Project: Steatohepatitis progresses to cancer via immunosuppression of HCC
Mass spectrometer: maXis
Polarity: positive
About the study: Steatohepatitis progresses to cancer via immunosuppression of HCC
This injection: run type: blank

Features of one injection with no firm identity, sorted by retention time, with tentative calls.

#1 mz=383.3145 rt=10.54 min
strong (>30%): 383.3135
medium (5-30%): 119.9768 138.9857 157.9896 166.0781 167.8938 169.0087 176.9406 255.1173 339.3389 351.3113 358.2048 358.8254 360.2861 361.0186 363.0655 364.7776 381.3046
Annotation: Formula: undetermined. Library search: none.

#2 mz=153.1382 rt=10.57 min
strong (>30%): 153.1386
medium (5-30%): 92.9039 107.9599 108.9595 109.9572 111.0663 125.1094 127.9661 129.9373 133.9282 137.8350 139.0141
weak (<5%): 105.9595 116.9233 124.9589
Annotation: Tentative composition C9H17N2+. A better scan would help confirm this.

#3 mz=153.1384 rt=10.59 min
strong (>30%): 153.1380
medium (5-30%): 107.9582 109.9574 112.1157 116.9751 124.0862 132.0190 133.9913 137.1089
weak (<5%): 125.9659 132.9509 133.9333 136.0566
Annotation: Tentative composition C9H17N2+. A better scan would help confirm this.

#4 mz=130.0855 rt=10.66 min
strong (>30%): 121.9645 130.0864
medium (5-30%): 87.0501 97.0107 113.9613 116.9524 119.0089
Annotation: Tentative composition C6H12NO2+. Much of the strong signal is not assigned to this ion.

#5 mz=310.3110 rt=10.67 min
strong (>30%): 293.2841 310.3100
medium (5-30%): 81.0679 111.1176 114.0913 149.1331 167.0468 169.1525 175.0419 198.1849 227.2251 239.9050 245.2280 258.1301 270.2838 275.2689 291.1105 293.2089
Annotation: Tentative composition C20H40NO+.

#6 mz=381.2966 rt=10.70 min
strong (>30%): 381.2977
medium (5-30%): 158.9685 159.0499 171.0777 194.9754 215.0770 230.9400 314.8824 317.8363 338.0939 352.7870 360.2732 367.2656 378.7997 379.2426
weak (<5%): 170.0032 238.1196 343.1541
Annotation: Tentative composition C21H42NaO4+. A better scan would help confirm this.

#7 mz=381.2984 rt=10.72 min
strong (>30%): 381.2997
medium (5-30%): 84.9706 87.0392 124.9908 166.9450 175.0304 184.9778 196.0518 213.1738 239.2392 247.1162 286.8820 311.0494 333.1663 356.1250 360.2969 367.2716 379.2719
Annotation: Tentative composition C21H42NaO4+. A better scan would help confirm this. Much of the strong signal is not assigned to this ion.

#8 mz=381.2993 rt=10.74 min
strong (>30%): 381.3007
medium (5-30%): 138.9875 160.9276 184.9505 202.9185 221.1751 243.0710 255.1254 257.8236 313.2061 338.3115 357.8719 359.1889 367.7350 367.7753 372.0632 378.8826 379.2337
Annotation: Tentative composition C21H42NaO4+. A better scan would help confirm this.

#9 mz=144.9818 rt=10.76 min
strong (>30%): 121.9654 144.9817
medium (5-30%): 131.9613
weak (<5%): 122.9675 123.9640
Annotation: Likely inorganic or metal-containing ion.

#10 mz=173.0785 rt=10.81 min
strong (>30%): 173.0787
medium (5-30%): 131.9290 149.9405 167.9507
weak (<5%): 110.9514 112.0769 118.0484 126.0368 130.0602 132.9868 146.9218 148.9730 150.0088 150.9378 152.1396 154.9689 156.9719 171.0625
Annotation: Formula: undetermined. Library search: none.

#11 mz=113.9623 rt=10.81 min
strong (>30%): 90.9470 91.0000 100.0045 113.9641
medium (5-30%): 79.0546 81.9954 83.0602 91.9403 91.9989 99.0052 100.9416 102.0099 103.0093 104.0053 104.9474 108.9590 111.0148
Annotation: Formula: undetermined. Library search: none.

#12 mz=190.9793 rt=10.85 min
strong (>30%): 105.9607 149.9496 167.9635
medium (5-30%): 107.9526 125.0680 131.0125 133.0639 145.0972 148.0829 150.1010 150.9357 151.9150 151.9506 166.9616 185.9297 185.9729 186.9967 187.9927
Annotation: Likely inorganic or metal-containing ion.

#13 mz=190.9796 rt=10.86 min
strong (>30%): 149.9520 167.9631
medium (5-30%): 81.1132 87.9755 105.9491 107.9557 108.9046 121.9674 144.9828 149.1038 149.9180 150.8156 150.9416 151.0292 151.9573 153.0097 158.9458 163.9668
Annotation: Likely inorganic or metal-containing ion. A better scan would help confirm this.

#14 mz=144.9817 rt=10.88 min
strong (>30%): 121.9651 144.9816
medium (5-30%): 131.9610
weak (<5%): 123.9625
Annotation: Likely inorganic or metal-containing ion.

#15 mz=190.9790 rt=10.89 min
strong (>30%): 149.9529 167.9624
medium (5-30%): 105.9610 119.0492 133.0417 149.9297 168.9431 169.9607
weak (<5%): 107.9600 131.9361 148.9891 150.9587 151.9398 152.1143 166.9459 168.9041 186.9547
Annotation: Likely inorganic or metal-containing ion.

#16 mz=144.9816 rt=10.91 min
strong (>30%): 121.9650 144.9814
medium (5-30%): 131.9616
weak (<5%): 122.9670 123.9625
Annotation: Likely inorganic or metal-containing ion.

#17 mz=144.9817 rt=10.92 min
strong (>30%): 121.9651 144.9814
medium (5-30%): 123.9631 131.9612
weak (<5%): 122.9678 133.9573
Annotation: Likely inorganic or metal-containing ion.

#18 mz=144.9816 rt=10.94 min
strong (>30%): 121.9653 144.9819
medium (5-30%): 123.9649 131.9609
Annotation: Likely inorganic or metal-containing ion.

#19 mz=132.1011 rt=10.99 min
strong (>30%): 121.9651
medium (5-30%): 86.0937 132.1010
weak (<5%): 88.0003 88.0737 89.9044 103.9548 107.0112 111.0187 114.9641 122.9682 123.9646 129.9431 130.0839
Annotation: Tentative composition C6H14NO2+. A better scan would help confirm this. Much of the strong signal is not assigned to this ion.

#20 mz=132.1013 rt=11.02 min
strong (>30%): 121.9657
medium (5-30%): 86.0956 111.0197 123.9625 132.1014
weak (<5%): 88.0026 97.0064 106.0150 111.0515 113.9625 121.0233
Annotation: Tentative composition C6H14NO2+. Much of the strong signal is not assigned to this ion.

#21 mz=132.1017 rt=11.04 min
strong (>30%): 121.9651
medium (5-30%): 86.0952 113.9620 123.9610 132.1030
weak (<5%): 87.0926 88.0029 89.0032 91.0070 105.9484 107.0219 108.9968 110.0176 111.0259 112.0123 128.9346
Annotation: Tentative composition C6H14NO2+. A better scan would help confirm this. Much of the strong signal is not assigned to this ion.

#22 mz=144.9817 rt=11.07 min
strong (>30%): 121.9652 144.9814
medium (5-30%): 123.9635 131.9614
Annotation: Likely inorganic or metal-containing ion.

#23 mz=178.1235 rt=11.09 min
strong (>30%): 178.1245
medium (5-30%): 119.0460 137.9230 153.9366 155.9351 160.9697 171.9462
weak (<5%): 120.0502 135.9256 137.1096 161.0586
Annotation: Ion formula C11H16NO+; adduct and structure open. A better scan would help confirm this.

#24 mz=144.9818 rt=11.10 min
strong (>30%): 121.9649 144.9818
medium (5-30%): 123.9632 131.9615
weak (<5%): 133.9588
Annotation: Likely inorganic or metal-containing ion.

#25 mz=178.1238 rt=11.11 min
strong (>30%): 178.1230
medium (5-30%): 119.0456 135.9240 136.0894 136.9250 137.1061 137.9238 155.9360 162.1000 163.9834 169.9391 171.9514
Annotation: Ion formula C11H16NO+; adduct and structure open. A better scan would help confirm this.
